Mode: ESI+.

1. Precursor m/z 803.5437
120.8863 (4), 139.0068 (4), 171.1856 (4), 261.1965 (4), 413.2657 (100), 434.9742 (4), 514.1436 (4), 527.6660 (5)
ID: Best ion formula, uncertain: C48H76NaO8+. Class: Steroids and steroid derivatives. (p = 0.73). Observed at 5.2 min. CE 21.
Assigned peaks: m/z 413.2657 C24H38NaO4+

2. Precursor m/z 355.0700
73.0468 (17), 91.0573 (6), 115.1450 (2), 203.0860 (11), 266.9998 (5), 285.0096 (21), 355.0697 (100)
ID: Reads as siloxane background ion. (p = 0.95). Observed at 5.2 min. CE 21.

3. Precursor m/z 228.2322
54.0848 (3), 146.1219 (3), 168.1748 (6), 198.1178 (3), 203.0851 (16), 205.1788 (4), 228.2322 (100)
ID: Best ion formula, uncertain: C14H30NO+. This scan alone may not settle the call. Observed at 5.2 min. CE 21.

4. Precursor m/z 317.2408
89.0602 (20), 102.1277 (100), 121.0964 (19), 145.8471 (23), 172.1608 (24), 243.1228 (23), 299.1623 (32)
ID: Formula: undetermined. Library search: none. Observed at 5.2 min. CE 21.

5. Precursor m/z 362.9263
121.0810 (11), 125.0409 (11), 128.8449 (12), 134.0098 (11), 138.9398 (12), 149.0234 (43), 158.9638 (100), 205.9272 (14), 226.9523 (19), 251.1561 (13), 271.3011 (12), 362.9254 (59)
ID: Likely salt cluster ion: C5H5O10Na6+. (p = 0.95). Observed at 5.2 min. CE 21.

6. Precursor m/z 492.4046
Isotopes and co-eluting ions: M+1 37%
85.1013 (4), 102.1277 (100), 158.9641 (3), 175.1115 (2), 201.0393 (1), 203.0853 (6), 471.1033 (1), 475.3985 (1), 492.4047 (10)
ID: [M+H]+ of C30H53NO4; a weak lead is CCCCCCNC(=O)CCC(C)C1CCC2C3C(O)CC4CC(O)CCC4(C)C3CC(O)C12C or something close to it. (p = 0.62). Observed at 5.2 min. CE 21.
Candidates for C30H53NO4 [M+H]+, with the chance of each: CCCCCCNC(=O)CCC(C)C1CCC2C3C(O)CC4CC(O)CCC4(C)C3CC(O)C12C (24%) | CCCCCCNC(=O)CCC(C)C1CCC2C3C(O)C(O)C4CC(O)CCC4(C)C3CCC12C (in silico) (4%) | not listed (72%)
Assigned peaks: m/z 102.1277 C6H16N+ | m/z 492.4047 C30H54NO4+ (precursor)

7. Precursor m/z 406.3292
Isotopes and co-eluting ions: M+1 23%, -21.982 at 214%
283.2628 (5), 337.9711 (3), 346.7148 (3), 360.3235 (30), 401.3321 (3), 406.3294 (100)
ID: Best ion formula, uncertain: C23H45NNaO3+. (p = 0.63). Observed at 5.2 min. CE 21.
Candidates for C23H45NO3 [M+Na]+, with the chance of each: Serinolamide A, CCCCCCCCCCCCCC=CCCC(=O)N(C)C(CO)COC (10%) | not listed (90%)
Assigned peaks: m/z 283.2628 C18H35O2+ | m/z 360.3235 C22H43NNaO+ loss of CH2O2 | m/z 406.3294 C23H45NNaO3+ (precursor)

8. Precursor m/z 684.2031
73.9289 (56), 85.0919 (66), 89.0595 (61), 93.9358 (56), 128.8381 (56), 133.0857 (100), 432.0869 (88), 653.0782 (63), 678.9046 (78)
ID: Reads as siloxane background ion. This scan alone may not settle the call. (p = 0.93). Observed at 5.3 min. CE 21.

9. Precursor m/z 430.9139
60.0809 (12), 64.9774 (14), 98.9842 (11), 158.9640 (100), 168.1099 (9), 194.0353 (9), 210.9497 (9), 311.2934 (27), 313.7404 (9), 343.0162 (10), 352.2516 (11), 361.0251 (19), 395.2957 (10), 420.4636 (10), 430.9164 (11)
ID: Reads as inorganic or metal-containing ion. This scan alone may not settle the call. (p = 0.78) The spectrum may be mixed. Observed at 5.3 min. CE 21.

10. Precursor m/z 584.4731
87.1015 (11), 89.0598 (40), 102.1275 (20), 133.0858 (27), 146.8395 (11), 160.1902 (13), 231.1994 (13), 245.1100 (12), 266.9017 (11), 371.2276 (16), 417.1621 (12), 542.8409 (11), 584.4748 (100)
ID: Best ion formula, uncertain: C30H66NO9+. (p = 0.77). Observed at 5.3 min. CE 21.
Assigned peaks: m/z 89.0598 C4H9O2+ | m/z 133.0858 C6H13O3+ | m/z 371.2276 C16H35O9+ | m/z 584.4748 C30H66NO9+ (precursor)

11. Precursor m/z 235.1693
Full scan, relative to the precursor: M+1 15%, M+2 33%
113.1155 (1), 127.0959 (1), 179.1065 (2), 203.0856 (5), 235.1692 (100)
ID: Best ion formula, uncertain: C15H23O2+. Observed at 5.3 min. CE 21.

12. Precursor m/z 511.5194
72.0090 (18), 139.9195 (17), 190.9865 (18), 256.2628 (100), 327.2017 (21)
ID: Best ion formula, uncertain: C32H67N2O2+. (p = 0.62). Observed at 5.3 min. CE 21.
Assigned peaks: m/z 256.2628 C16H34NO+

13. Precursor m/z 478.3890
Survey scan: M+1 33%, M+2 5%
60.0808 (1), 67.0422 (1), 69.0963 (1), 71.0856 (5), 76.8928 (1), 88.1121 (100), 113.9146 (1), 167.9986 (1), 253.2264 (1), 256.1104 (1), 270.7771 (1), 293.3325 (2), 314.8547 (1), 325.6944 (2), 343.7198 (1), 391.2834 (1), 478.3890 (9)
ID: Best ion formula, uncertain: C29H52NO4+. (p = 0.78). Observed at 5.3 min. CE 21.
Assigned peaks: m/z 71.0856 C5H11+ | m/z 88.1121 C5H14N+ | m/z 478.3890 C29H52NO4+ (precursor)

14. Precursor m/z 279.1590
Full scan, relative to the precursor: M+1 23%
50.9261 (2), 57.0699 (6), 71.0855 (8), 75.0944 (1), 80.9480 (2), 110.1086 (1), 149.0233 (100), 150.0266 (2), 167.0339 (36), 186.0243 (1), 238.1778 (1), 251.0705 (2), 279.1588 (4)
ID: Tentatively MEHP, CCCCC(CC)COC(=O)c1ccccc1C(=O)O (C16H22O4, [M+H]+). Class: Benzene and substituted derivatives. (p = 0.67). Observed at 5.3 min. CE 21.
Candidates for C16H22O4 [M+H]+, with the chance of each: MEHP, CCCCC(CC)COC(=O)c1ccccc1C(=O)O (67%) | Octyl hydrogen phthalate, CCCCCCCCOC(=O)c1ccccc1C(=O)O (4%) | not listed (29%)
Assigned peaks: m/z 57.0699 C4H9+ | m/z 71.0855 C5H11+ | m/z 149.0233 C8H5O3+ | m/z 167.0339 C8H7O4+ | m/z 279.1588 C16H23O4+ (precursor)

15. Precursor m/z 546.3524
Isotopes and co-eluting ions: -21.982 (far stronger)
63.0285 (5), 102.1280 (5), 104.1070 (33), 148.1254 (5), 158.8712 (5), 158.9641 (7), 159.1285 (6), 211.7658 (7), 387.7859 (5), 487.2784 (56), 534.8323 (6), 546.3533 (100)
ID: A weak lead: LPC 18:0, C26H54NO7P, [M+Na]+. (p = 0.53). Observed at 5.3 min. CE 21.
Assigned peaks: m/z 102.1280 C6H16N+ | m/z 104.1070 C5H14NO+ | m/z 487.2784 C23H45NaO7P+ loss of C3H9N | m/z 546.3533 C26H54NNaO7P+ (precursor)

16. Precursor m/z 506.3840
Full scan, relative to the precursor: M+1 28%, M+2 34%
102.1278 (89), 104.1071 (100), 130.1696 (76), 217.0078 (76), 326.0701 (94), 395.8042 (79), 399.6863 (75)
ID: Best ion formula, uncertain: C30H52NO5+. Observed at 5.3 min. CE 21.

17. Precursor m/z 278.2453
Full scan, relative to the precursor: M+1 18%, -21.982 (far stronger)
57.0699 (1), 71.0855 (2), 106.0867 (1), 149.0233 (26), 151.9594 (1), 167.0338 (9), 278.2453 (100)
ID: Formula: undetermined. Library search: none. Observed at 5.3 min. CE 21.

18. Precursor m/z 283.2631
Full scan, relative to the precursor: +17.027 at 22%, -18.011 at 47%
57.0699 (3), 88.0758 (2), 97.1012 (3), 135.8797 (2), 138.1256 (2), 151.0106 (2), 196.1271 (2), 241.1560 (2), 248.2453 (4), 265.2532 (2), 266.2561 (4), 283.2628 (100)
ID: C18H35O2+; most likely C18H34O2 as [M+H]+. No structure assigned. Observed at 5.3 min. CE 21.

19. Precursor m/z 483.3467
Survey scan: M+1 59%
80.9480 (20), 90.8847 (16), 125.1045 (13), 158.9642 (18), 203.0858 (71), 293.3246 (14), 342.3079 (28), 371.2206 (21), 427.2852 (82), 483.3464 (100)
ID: Best ion formula, uncertain: C31H47O4+. This scan alone may not settle the call. (p = 0.72). Observed at 5.3 min. CE 21.
Assigned peaks: m/z 203.0858 C16H11+ | m/z 371.2206 C23H31O4+ | m/z 427.2852 C27H39O4+ loss of C4H8 | m/z 483.3464 C31H47O4+ (precursor)

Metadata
Organism: Homo sapiens; human cytomegalovirus
Instrument: Thermo Orbitrap Exploris 240
Preparation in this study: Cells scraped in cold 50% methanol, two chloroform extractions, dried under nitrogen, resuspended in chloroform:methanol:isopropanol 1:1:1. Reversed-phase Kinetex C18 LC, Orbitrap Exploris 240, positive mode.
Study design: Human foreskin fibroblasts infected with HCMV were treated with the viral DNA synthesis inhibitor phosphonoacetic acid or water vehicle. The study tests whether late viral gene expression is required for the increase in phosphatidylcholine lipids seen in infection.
Sample: material: cultured primary fibroblast cells; strain: primary human foreskin fibroblasts (HFF); time: 72 hours post infection; treatment: HCMV infection with phosphonoacetic acid; dose: 100 ug/mL; method: positive mode, reversed phase C18
Title: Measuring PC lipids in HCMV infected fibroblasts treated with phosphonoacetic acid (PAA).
